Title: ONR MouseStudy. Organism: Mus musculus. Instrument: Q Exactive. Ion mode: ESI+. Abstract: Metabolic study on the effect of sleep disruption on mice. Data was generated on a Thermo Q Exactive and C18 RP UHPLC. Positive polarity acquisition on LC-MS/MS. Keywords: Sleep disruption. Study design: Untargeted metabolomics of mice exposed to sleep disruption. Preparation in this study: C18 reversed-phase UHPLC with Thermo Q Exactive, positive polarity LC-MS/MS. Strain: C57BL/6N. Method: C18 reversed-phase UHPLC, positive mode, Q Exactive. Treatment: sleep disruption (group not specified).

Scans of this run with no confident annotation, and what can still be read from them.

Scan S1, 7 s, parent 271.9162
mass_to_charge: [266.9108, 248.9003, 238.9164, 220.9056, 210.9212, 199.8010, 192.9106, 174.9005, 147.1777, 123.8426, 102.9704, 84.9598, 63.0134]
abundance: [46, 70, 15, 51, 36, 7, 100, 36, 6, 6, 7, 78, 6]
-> Reads as inorganic or metal-containing ion. (p = 0.80)

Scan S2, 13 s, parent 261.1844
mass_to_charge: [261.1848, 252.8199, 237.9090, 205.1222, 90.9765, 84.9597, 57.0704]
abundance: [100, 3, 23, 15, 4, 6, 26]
ion: ["C17H25O2+ (precursor)", null, null, "C13H17O2+ (loss of C4H8)", null, null, "C4H9+"]
-> Tentative composition C17H25O2+. A better scan would help confirm this. (p = 0.69)

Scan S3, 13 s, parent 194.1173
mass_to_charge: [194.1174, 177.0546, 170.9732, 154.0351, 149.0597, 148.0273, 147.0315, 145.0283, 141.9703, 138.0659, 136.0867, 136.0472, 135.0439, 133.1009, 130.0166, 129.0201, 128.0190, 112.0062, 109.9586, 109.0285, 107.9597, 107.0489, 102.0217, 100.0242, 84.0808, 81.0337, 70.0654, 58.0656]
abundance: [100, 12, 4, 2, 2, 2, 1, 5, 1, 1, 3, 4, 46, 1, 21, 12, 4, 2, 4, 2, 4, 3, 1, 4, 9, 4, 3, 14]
ion: ["C11H16NO2+ (precursor)", null, null, null, "C9H9O2+ (loss of C2H7N)", null, null, null, null, null, null, null, "C8H7O2+ (loss of C3H9N)", null, null, null, null, null, null, "C6H5O2+ (loss of C5H11N)", null, "C7H7O+ (loss of C4H9NO)", null, null, "C5H10N+ (loss of C6H6O2)", "C5H5O+ (loss of C6H11NO)", "C4H8N+ (loss of C7H8O2)", "C3H8N+ (loss of C8H8O2)"]
-> C11H16NO2+; most likely C11H15NO2 as [M+H]+. No structure assigned. (p = 0.83)

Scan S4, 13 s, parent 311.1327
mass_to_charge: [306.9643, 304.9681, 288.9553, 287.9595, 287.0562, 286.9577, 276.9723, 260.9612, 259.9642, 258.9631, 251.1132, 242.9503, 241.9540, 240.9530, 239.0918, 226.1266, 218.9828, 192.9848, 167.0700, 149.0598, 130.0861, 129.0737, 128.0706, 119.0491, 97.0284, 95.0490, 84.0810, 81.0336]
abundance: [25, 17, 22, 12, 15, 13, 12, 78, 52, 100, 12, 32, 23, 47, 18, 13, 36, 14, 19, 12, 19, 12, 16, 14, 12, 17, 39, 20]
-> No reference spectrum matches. Formula: undetermined. Mass differences fit C2H4O2 to 251.1132. Fragments with one fitting formula: 84.0810 C5H10N+.

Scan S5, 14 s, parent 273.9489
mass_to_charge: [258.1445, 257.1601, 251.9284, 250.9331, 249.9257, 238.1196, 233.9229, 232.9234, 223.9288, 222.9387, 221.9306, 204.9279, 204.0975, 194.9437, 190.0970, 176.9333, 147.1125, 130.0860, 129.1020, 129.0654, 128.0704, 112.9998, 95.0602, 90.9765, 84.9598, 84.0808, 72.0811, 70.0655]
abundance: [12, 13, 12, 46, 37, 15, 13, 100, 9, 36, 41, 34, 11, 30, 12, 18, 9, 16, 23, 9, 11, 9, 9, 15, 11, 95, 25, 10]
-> Reads as inorganic or metal-containing ion. (p = 0.80)

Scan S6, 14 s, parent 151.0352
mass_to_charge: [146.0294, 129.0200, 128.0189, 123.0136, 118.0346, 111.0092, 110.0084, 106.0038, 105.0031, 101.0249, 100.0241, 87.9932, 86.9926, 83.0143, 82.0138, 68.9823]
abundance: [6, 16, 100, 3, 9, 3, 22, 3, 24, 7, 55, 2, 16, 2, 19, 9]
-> Reads as magnesium adduct ion (MgC5H7N2O2+). (p = 0.79)

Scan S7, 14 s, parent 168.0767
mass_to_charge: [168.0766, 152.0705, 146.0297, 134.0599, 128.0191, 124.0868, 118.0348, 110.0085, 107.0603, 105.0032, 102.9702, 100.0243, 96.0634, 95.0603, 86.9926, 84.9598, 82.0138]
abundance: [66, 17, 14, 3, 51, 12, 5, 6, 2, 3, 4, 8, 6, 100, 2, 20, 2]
ion: ["C7H10N3O2+ (precursor)", null, null, null, null, "C6H10N3+ (loss of CO2)", null, null, null, null, null, null, null, "C5H7N2+ (loss of C2H3NO2)", null, null, null]
-> Likely Spinacine, O=C(O)C1Cc2[nH]cnc2CN1 (C7H9N3O2, [M+H]+). (p = 0.83).
Chance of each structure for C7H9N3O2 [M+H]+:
  Spinacine, O=C(O)C1Cc2[nH]cnc2CN1 0.83
  something else 0.17

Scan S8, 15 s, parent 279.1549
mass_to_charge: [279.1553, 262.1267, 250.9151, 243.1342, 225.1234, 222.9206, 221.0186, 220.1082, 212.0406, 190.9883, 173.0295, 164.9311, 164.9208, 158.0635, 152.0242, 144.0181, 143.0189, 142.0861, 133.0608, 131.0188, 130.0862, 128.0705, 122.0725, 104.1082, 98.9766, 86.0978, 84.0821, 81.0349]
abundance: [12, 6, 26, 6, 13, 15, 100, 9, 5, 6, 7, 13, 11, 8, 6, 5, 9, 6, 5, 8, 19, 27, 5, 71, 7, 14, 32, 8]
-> Ion formula C11H23N2O6+; adduct and structure open. A better scan would help confirm this.

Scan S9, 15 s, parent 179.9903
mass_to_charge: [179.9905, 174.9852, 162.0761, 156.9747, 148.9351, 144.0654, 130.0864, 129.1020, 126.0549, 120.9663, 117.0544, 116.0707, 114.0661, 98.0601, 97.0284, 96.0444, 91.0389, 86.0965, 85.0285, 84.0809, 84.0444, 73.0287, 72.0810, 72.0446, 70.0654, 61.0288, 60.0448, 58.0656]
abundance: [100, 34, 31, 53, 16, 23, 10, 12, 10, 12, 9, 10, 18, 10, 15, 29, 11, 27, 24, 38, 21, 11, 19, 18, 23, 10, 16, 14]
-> Tentative composition C5H3NNaO5+. Possibly formed in the source. Much of the strong signal is not assigned to this ion.

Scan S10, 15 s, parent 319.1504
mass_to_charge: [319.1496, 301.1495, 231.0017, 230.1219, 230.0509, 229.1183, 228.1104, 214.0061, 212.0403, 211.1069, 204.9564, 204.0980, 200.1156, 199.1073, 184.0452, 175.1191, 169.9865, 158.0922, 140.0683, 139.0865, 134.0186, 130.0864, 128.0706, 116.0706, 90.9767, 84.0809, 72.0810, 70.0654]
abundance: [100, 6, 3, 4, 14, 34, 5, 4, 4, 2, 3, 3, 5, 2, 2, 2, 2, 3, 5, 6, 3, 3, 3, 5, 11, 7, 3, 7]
ion: ["C13H23N2O7+ (precursor)", null, null, null, null, "C10H17N2O4+ (loss of C3H6O3)", "C10H16N2O4+•", null, null, "C10H15N2O3+ (loss of C3H8O4)", null, null, null, "C9H15N2O3+ (loss of C4H8O4)", "C4H10NO7+ (loss of C9H13N)", null, null, null, null, "C7H11N2O+ (loss of C6H12O6)", null, "C6H12NO2+ (loss of C7H11NO5)", "C6H10NO2+ (loss of C7H13NO5)", "C5H10NO2+", null, "C5H10N+", "C4H10N+", "C4H8N+"]
-> Tentative composition C13H23N2O7+. A better scan would help confirm this. (p = 0.61)

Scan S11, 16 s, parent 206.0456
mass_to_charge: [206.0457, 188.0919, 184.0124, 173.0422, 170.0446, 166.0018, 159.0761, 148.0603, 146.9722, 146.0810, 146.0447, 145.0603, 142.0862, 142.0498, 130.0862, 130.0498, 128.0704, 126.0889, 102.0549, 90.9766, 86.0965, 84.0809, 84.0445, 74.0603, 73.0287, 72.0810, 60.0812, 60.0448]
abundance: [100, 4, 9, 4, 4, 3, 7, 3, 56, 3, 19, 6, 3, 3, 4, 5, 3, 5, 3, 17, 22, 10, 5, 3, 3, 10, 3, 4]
ion: ["C5H13NNaO4S+ (precursor)", null, null, null, null, null, null, "C5H10NO4+ (loss of H3NaS)", "C2H4NaO4S+ (loss of C3H9N)", null, null, null, null, null, null, "C5H8NO3+ (loss of H5NaOS)", null, "C5H13NNaO+ (loss of SO3)", "C4H8NO2+ (loss of CH5NaO2S)", null, "C5H12N+ (loss of HNaO4S)", "C5H10N+ (loss of H3NaO4S)", "C4H6NO+ (loss of CH7NaO3S)", "C3H8NO+ (loss of C2H5NaO3S)", "C3H5O2+ (loss of C2H8NNaO2S)", "C4H10N+ (loss of CH3NaO4S)", "C3H10N+ (loss of C2H3NaO4S)", "C2H6NO+ (loss of C3H7NaO3S)"]
-> C5H13NNaO4S+; most likely C5H13NO4S as [M+Na]+. No structure assigned. (p = 0.76).
Chance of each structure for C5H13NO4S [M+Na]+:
  choline sulfate, C[N+](C)(C)CCOS(=O)(=O)[O-] 0.46
  something else 0.54

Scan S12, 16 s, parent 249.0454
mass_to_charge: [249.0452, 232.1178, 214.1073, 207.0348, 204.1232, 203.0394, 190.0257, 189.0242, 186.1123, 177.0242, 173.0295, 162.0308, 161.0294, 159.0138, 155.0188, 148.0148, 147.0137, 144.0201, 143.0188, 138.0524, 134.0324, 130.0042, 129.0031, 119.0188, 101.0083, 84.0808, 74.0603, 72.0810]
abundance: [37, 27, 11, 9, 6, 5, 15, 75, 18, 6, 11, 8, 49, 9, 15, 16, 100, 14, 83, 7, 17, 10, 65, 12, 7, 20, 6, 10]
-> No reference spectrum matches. Formula: undetermined. Mass differences fit C2H4O2 to 189.0242.

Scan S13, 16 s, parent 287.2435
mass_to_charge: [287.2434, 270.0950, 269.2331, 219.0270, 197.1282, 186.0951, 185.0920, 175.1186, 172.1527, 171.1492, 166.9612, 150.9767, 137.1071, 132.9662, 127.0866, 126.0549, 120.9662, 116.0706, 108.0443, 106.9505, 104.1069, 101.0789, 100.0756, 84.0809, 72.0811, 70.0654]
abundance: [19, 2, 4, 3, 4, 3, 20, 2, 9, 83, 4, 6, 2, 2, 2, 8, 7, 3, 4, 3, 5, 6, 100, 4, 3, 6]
ion: ["C14H31N4O2+ (precursor)", null, null, null, null, null, null, null, null, "C9H19N2O+ (piece *CCCCNCCCNC(C)=O)", null, null, null, null, null, "C6H8NO2+ (loss of C8H23N3)", null, null, null, null, "C5H14NO+ (loss of C9H17N3O)", null, "C5H10NO+ (piece *CCCNC(C)=O)", null, null, "C4H8N+"]
-> Likely N1,N12-Diacetylspermine, CC(=O)NCCCNCCCCNCCCNC(C)=O (C14H30N4O2, [M+H]+). (p = 0.71).
Chance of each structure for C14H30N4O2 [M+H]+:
  N1,N12-Diacetylspermine, CC(=O)NCCCNCCCCNCCCNC(C)=O 0.71
  something else 0.29

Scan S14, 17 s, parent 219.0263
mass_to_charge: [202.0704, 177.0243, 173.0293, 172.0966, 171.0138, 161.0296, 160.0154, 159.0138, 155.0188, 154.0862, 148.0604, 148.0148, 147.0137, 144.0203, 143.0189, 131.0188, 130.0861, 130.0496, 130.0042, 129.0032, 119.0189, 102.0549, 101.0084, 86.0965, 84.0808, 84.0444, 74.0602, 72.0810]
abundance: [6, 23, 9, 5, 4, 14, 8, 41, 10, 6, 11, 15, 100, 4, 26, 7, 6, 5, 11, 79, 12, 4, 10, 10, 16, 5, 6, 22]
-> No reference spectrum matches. Formula: undetermined. Fragments with one fitting formula: 74.0602 C3H8NO+.

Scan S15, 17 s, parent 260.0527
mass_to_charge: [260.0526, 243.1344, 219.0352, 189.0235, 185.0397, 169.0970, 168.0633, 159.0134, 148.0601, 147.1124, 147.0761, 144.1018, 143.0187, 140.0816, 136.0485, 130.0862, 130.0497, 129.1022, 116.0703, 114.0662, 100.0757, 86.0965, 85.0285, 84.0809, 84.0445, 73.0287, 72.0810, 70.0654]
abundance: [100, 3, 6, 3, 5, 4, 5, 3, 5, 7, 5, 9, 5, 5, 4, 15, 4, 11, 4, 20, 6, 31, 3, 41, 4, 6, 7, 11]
ion: ["C8H15KNO6+ (precursor)", null, null, null, null, null, null, null, "C5H10NO4+ (loss of C3H5KO2)", null, null, null, null, null, null, "C6H12NO2+ (loss of C2H3KO4)", "C5H8NO3+ (loss of C3H7KO3)", null, null, null, "C5H10NO+ (loss of C3H5KO5)", "C5H12N+ (loss of C3H3KO6)", "C4H5O2+ (loss of C4H10KNO4)", "C5H10N+ (loss of C3H5KO6)", "C4H6NO+ (loss of C4H9KO5)", "C3H5O2+ (loss of C5H10KNO4)", "C4H10N+ (loss of C4H5KO6)", "C4H8N+ (loss of C4H7KO6)"]
-> Tentative composition C8H15KNO6+. Another ion of the same compound would help confirm this. (p = 0.63)

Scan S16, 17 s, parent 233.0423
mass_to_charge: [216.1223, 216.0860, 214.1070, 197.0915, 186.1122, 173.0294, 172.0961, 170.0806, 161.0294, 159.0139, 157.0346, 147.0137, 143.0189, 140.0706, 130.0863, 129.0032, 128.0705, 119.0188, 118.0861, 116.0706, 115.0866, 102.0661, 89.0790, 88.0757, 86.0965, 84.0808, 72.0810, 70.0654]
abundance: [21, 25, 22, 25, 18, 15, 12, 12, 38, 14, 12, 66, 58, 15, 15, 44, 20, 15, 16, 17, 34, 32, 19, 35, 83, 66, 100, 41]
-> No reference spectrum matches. Formula: undetermined. Fragments with one fitting formula: 116.0706 C5H10NO2+, 88.0757 C4H10NO+, 84.0808 C5H10N+, 72.0810 C4H10N+, 70.0654 C4H8N+.

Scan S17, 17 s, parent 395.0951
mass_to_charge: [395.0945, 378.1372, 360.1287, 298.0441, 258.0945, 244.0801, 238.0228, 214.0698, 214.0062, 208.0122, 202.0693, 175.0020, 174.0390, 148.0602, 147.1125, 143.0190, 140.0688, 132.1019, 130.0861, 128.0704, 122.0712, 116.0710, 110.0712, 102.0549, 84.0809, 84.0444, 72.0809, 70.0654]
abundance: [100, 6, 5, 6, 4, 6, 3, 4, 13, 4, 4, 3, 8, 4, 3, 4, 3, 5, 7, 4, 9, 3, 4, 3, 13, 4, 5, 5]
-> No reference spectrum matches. Formula: undetermined. Fragments with one fitting formula: 147.1125 C6H15N2O2+, 116.0710 C5H10NO2+, 102.0549 C4H8NO2+, 84.0809 C5H10N+, 84.0444 C4H6NO+, 72.0809 C4H10N+, 70.0654 C4H8N+.

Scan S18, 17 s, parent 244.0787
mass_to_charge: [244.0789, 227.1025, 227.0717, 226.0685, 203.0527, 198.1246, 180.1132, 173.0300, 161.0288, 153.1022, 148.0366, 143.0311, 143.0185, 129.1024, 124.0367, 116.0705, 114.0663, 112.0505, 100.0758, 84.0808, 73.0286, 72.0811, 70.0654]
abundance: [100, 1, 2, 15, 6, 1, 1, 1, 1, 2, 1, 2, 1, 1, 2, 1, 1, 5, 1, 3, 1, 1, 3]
ion: ["C8H15NNaO6+ (precursor)", null, null, "C8H13NNaO5+ (loss of H2O)", "C6H12NaO6+ (loss of C2H3N)", null, null, null, null, null, null, "C4H8NaO4+ (loss of C4H7NO2)", null, null, "C4H7NNaO2+ (loss of C4H8O4)", "C5H10NO2+ (loss of C3H5NaO4)", null, null, "C5H10NO+ (loss of C3H5NaO5)", "C5H10N+ (loss of C3H5NaO6)", "C3H5O2+ (loss of C5H10NNaO4)", "C4H10N+ (loss of C4H5NaO6)", "C4H8N+ (loss of C4H7NaO6)"]
-> [M+Na]+ of C8H15NO6; a weak lead is N-acetylglucosamine, CC(=O)NC1C(O)OC(CO)C(O)C1O or something close to it. (p = 0.54).
Chance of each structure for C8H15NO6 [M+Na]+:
  N-acetylglucosamine, CC(=O)NC1C(O)OC(CO)C(O)C1O 0.36
  N-Acetyl-D-Mannosamine, CC(=O)NC(C=O)C(O)C(O)C(O)CO 0.12
  something else 0.52

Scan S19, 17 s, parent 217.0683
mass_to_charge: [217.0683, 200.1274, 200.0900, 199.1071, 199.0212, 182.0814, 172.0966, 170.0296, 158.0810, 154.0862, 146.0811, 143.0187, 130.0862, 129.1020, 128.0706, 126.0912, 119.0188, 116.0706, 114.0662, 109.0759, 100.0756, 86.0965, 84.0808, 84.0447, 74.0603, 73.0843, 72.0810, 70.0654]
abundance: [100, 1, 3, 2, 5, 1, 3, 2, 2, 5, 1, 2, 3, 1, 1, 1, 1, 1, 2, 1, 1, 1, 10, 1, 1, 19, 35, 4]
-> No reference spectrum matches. Formula: undetermined. Fragments with one fitting formula: 70.0654 C4H8N+.
